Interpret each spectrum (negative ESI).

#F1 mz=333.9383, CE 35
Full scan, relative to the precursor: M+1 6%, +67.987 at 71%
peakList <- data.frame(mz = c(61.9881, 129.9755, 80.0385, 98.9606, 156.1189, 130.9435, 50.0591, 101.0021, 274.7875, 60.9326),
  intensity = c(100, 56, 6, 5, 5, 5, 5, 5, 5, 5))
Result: Probably not a sample metabolite as such: salt cluster ion, C4NO7F6Na2-. Elutes at 486 s.

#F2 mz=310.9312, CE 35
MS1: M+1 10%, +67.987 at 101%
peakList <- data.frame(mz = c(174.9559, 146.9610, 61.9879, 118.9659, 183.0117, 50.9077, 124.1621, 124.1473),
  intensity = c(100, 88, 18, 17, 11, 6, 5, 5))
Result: Likely inorganic or metal-containing ion. Elutes at 486 s.

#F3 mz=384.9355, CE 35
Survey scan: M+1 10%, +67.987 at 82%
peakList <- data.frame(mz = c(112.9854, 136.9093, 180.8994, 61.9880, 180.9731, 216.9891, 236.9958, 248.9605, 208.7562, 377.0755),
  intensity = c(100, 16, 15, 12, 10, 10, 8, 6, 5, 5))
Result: Likely inorganic or metal-containing ion. Elutes at 486 s.

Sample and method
Species: Vibrio cholerae
Mass spectrometer: Thermo Fusion Orbitrap
Study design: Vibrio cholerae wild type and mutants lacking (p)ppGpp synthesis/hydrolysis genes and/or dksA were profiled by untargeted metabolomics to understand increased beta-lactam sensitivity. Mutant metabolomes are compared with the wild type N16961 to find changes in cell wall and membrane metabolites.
Strain: N16961 background
Material: bacterial cells
Method: rp neg
Project: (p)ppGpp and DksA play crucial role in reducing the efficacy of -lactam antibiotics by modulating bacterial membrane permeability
